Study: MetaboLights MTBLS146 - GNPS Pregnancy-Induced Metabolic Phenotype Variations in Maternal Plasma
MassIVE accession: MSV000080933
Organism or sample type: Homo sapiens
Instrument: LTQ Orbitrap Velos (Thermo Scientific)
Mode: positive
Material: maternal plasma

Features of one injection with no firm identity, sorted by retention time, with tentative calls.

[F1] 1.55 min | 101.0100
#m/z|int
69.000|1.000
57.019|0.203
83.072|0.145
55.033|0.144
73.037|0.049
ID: Likely inorganic or metal-containing ion. A better scan would help confirm this. (p = 0.78)

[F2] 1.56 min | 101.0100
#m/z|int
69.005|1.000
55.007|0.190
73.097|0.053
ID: Likely inorganic or metal-containing ion. A better scan would help confirm this. (p = 0.78)

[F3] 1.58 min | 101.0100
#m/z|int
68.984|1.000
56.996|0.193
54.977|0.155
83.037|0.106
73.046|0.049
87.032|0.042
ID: Likely inorganic or metal-containing ion. A better scan would help confirm this. (p = 0.78)

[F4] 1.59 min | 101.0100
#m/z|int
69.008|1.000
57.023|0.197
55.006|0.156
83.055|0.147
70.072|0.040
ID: Likely inorganic or metal-containing ion. A better scan would help confirm this. (p = 0.78)

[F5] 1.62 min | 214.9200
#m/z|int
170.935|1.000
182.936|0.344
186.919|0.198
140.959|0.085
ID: Likely inorganic or metal-containing ion. (p = 0.80)

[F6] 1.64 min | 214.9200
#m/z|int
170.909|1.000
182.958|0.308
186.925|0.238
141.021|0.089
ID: Likely inorganic or metal-containing ion. (p = 0.80)

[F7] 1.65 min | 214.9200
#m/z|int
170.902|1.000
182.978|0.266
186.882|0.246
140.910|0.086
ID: Likely inorganic or metal-containing ion. (p = 0.80)

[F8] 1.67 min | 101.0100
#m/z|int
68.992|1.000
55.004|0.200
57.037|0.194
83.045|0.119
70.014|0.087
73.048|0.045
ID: Likely inorganic or metal-containing ion. A better scan would help confirm this. (p = 0.78)

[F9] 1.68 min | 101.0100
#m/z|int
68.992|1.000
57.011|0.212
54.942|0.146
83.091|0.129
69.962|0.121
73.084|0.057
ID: Likely inorganic or metal-containing ion. A better scan would help confirm this. (p = 0.78)

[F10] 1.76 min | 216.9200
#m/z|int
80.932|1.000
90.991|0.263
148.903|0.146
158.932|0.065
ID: Likely inorganic or metal-containing ion. (p = 0.80)

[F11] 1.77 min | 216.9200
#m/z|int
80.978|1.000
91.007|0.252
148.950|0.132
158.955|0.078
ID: Likely inorganic or metal-containing ion. (p = 0.80)

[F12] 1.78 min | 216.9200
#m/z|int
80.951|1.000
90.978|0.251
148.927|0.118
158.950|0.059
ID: Likely inorganic or metal-containing ion. (p = 0.65)

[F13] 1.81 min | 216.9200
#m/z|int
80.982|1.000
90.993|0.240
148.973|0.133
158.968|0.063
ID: Likely inorganic or metal-containing ion. (p = 0.80)

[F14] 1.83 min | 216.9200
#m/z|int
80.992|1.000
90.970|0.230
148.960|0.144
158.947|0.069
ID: Likely inorganic or metal-containing ion. A better scan would help confirm this. (p = 0.78)

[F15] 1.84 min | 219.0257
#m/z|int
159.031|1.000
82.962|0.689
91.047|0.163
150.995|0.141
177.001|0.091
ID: Likely inorganic or metal-containing ion. A better scan would help confirm this. (p = 0.78)
